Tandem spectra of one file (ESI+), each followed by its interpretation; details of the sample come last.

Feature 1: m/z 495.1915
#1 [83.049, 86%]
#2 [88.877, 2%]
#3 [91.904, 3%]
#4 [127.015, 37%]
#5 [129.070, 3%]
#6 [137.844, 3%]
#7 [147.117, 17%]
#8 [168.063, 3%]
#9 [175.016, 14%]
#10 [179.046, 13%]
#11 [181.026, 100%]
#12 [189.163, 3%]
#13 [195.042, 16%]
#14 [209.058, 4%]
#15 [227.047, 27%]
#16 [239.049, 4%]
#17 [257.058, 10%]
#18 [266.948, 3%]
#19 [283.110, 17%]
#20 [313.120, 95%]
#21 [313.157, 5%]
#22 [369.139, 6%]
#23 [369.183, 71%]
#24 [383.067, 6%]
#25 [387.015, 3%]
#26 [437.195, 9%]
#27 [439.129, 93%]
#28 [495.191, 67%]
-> Mass differences fit C4H8 to 439.129. Ranked ion formulas (unconfirmed): C21H37O9P2+ (100% of fragment height). Top candidate: [M+H]+ of C21H36O9P2. Assuming C21H37O9P2+: fragment formulas: 439.129 C17H29O9P2+, 383.067 C13H21O9P2+, 369.183 C19H30O5P+, 369.139 C18H27O4P2+, 313.157 C16H26O4P+, 313.120 C15H22O5P+, 283.110 C14H20O4P+, 257.058 C11H14O5P+, 227.047 C10H12O4P+, 209.058 C7H14O5P+, 195.042 C6H12O5P+, 181.026 C5H10O5P+, 179.046 C6H12O4P+, 175.016 C6H8O4P+, 147.117 C11H15+, 127.015 C2H8O4P+, 83.049 C5H7O+. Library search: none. tR 271 s.

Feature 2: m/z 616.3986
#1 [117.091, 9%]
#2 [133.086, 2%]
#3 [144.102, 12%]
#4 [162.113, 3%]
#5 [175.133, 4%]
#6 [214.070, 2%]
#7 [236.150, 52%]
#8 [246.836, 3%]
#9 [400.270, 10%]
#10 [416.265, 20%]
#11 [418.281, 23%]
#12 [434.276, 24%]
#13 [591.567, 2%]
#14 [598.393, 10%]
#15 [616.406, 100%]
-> Ranked ion formulas (unconfirmed): C32H59NO8P+ (83% of fragment height). Assuming C32H59NO8P+: main product ions: 236.150 C10H22NO5+, 175.133 C9H19O3+, 162.113 C7H16NO3+, 144.102 C7H14NO2+, 117.091 C6H13O2+. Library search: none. tR 247 s.

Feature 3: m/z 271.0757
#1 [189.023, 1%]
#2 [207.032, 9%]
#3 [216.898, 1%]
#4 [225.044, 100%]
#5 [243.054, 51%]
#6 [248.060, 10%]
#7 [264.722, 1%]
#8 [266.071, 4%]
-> Likely siloxane background ion. Confidence 0.95. tR 216 s.

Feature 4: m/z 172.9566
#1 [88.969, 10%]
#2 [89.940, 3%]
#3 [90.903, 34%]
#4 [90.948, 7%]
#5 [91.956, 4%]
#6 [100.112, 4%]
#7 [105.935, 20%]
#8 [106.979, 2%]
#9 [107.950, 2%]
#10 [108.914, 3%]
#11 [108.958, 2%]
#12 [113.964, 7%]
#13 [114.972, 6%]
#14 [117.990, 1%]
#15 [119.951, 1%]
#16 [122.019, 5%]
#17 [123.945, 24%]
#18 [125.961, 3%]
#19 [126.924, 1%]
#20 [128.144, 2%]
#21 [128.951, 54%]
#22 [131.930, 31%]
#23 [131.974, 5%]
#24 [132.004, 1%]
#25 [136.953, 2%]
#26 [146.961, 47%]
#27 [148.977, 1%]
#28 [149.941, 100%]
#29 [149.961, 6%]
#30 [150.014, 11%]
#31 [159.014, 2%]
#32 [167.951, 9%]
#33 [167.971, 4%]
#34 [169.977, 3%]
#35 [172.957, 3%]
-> Likely inorganic or metal-containing ion. Confidence 0.80. tR 20 s.

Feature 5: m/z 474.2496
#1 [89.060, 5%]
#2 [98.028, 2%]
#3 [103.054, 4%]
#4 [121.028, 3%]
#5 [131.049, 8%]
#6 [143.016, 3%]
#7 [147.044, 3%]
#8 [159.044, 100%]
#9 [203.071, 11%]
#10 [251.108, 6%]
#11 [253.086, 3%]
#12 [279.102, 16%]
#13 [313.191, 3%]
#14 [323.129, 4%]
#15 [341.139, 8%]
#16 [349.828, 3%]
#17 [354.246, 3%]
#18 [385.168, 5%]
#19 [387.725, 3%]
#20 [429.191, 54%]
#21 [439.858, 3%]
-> Mass differences fit C2H7N to 429.191. Fragments with one fitting formula: 89.060 C4H9O2+. No formula scored well. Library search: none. tR 235 s.

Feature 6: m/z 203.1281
#1 [79.055, 10%] C6H7+
#2 [81.070, 6%] C6H9+
#3 [83.049, 2%]
#4 [83.086, 24%] C6H11+
#5 [84.960, 3%]
#6 [91.055, 2%]
#7 [93.070, 7%] C7H9+
#8 [97.101, 78%] C7H13+
#9 [107.086, 33%] C8H11+ loss of C2H8O4
#10 [109.101, 2%]
#11 [111.081, 5%] C7H11O+ loss of C3H8O3
#12 [117.070, 2%]
#13 [125.096, 100%] C8H13O+ loss of C2H6O3
#14 [130.046, 7%]
#15 [135.081, 21%] C9H11O+ loss of CH8O3
#16 [139.052, 13%]
#17 [143.107, 2%]
#18 [143.997, 2%]
#19 [148.057, 7%]
#20 [153.091, 15%] C9H13O2+ loss of CH6O2
#21 [157.086, 1%]
#22 [157.123, 7%] C9H17O2+ loss of CH2O2
#23 [162.007, 4%]
#24 [171.102, 4%]
#25 [189.112, 3%]
#26 [203.128, 33%] C10H19O4+ precursor
-> [M+H]+ of C10H18O4; best candidate, uncertain: COC(=O)CCCCCCCC(=O)O. Confidence 0.65. tR 211 s.
Chance of each structure for C10H18O4 [M+H]+: COC(=O)CCCCCCCC(=O)O (65%); Sebacic acid, O=C(O)CCCCCCCCC(=O)O (9%); something else (26%)

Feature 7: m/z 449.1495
#1 [83.049, 22%] C5H7O+
#2 [91.054, 1%]
#3 [98.984, 1%]
#4 [141.070, 2%]
#5 [147.117, 3%]
#6 [151.016, 3%]
#7 [159.081, 2%]
#8 [163.015, 4%]
#9 [175.016, 4%]
#10 [227.047, 2%]
#11 [239.047, 2%]
#12 [260.993, 7%] C5H11O8P2+
#13 [337.024, 84%] C11H15O8P2+
#14 [393.087, 100%] C15H23O8P2+ loss of C4H8
#15 [449.149, 7%] C19H31O8P2+ precursor
-> [M+H]+ of C19H30O8P2; best candidate, uncertain: CC(C)(C)c1ccc(OP2(=O)OCC3(COP(=O)(O)OC3)CO2)c(C(C)(C)C)c1. Confidence 0.51. tR 233 s.
Chance of each structure for C19H30O8P2 [M+H]+: CC(C)(C)c1ccc(OP2(=O)OCC3(COP(=O)(O)OC3)CO2)c(C(C)(C)C)c1 (51%); something else (49%)

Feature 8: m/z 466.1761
#1 [83.049, 8%] C5H7O+
#2 [151.015, 1%]
#3 [163.015, 1%]
#4 [175.016, 2%]
#5 [239.047, 1%]
#6 [260.993, 1%]
#7 [337.024, 55%] C11H15O8P2+
#8 [393.087, 100%] C15H23O8P2+ loss of C4H11N
#9 [449.149, 19%] C19H31O8P2+ loss of NH3
-> Ion formula probably C19H34NO8P2+. Another ion of the same compound would help confirm this. Confidence 0.69. tR 233 s.

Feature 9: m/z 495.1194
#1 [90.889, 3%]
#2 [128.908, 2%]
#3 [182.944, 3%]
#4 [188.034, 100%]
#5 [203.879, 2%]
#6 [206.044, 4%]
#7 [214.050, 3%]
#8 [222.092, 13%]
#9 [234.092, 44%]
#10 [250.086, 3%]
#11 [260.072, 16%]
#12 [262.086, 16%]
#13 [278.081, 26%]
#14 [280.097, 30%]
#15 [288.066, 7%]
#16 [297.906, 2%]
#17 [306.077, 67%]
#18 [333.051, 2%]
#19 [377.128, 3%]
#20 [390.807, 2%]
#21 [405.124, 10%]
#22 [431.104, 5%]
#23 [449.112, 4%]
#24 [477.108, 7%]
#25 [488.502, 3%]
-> Ranked ion formulas (unconfirmed): C28H19N2O7+ (91% of fragment height). Top candidate: [M+H]+ of C28H18N2O7. Assuming C28H19N2O7+: fragment formulas: 477.108 C28H17N2O6+, 431.104 C27H15N2O4+, 405.124 C26H17N2O3+, 306.077 C18H12NO4+, 288.066 C18H10NO3+, 278.081 C17H12NO3+, 262.086 C17H12NO2+, 260.072 C17H10NO2+, 234.092 C16H12NO+, 222.092 C15H12NO+, 188.034 C10H6NO3+. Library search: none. tR 222 s.

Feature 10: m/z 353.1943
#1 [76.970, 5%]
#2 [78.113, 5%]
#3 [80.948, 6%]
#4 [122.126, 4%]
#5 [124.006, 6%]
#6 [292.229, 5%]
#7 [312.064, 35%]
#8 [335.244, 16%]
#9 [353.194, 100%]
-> Composition C17H30NaO6+; not identified further. Another ion of the same compound would help confirm this. tR 270 s.

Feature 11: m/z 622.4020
#1 [82.950, 5%]
#2 [87.044, 13%] C4H7O2+
#3 [89.060, 97%] C4H9O2+
#4 [92.904, 6%]
#5 [103.075, 100%] C5H11O2+
#6 [133.086, 64%] C6H13O3+
#7 [147.102, 34%] C7H15O3+
#8 [177.112, 18%] C8H17O4+
#9 [182.837, 6%]
#10 [571.763, 7%]
#11 [605.371, 6%]
#12 [622.409, 7%]
-> [M+NH4]+ of C27H56O14; best candidate, uncertain: COCCOCCOCCOCCOCCOCCOCCOCCOCCOCCOCCOCCOCCO. Class: Organooxygen compounds. Confidence 0.64. tR 170 s.
Chance of each structure for C27H56O14 [M+NH4]+: COCCOCCOCCOCCOCCOCCOCCOCCOCCOCCOCCOCCOCCO (64%); something else (36%)

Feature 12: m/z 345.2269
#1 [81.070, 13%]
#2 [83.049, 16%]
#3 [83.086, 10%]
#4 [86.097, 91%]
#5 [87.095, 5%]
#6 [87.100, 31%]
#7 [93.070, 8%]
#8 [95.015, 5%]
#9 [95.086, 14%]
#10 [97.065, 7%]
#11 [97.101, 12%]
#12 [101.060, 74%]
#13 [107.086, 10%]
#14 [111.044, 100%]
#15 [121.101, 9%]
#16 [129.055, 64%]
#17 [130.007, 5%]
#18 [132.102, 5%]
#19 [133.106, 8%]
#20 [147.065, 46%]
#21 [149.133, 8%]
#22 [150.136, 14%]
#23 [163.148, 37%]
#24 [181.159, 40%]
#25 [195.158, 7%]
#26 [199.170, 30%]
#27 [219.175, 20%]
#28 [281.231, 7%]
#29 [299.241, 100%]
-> Mass differences fit C6H10O4 to 199.170. Fragments with one fitting formula: 163.148 C12H19+, 149.133 C11H17+, 129.055 C6H9O3+, 121.101 C9H13+, 111.044 C6H7O2+, 107.086 C8H11+, 101.060 C5H9O2+, 97.101 C7H13+, 97.065 C6H9O+, 95.086 C7H11+, 93.070 C7H9+, 86.097 C5H12N+, 83.086 C6H11+, 83.049 C5H7O+, 81.070 C6H9+. Possible markers: 86.097 (leucine or isoleucine immonium). No formula scored well. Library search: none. tR 265 s.

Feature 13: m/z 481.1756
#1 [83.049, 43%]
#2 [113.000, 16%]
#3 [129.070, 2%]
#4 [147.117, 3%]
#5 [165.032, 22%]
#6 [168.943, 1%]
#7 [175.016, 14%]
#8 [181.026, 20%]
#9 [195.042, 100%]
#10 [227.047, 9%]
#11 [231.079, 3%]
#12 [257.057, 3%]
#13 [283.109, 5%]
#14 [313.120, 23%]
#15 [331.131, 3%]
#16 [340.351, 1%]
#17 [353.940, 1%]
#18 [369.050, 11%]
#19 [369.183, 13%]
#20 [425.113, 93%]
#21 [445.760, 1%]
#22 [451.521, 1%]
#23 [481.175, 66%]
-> Mass differences fit C4H8 to 425.113. Fragments with one fitting formula: 83.049 C5H7O+. No formula scored well. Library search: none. tR 233 s.

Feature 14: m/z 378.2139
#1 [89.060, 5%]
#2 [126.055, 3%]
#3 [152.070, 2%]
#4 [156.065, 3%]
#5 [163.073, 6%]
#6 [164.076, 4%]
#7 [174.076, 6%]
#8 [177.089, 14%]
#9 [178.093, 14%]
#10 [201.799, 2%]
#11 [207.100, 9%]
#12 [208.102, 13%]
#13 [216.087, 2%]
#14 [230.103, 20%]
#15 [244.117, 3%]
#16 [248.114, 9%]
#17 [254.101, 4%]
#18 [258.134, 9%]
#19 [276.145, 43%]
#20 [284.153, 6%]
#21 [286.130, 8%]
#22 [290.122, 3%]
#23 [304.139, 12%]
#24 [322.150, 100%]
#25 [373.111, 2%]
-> Mass differences fit C4H8 to 322.150. Fragments with one fitting formula: 174.076 C7H12NO4+, 89.060 C4H9O2+. Ranked ion formulas (unconfirmed): C17H32NO8+ (59% of fragment height). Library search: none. tR 186 s.

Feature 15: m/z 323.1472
#1 [79.046, 2%]
#2 [123.042, 4%] C5H8NaO2+
#3 [139.037, 3%] C5H8NaO3+
#4 [163.112, 2%] C11H15O+
#5 [213.164, 2%]
#6 [223.073, 3%]
#7 [223.095, 45%] C10H16NaO4+
#8 [231.174, 3%]
#9 [323.147, 100%] C15H24NaO6+ precursor
-> Ion formula probably C15H24NaO6+. Confidence 0.90. tR 255 s.
Chance of each structure for C15H24O6 [M+Na]+: CC1(C)COC(=O)C(C)(C)COC(=O)C(C)(C)COC1=O (13%); 6,7,13,14,20,21-hexaoxatrispiro[4.2.48.2.415.25]henicosane, C1CCC2(C1)OOC1(CCCC1)OOC1(CCCC1)OO2 (3%); something else (84%)

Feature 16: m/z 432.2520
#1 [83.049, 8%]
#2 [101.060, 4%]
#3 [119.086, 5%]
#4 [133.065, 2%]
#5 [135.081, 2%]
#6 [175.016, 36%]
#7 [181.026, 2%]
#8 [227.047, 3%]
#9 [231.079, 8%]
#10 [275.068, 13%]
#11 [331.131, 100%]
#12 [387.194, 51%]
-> Mass differences fit C2H7N to 387.194. Ranked ion formulas (unconfirmed): C21H39NO6P+ (100% of fragment height). Top candidate: [M+H]+ of C21H38NO6P. Assuming C21H39NO6P+: assigned ions: 387.194 C19H32O6P+, 331.131 C15H24O6P+, 275.068 C11H16O6P+, 231.079 C10H16O4P+, 175.016 C6H8O4P+, 119.086 C9H11+, 83.049 C5H7O+. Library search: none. tR 261 s.

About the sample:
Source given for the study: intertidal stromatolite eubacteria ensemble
MS platform: Q Exactive
Study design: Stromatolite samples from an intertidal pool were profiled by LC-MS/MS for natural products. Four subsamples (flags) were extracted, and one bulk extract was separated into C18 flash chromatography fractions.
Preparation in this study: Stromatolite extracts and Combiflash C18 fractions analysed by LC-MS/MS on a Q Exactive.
Setting: intertidal pool
Study: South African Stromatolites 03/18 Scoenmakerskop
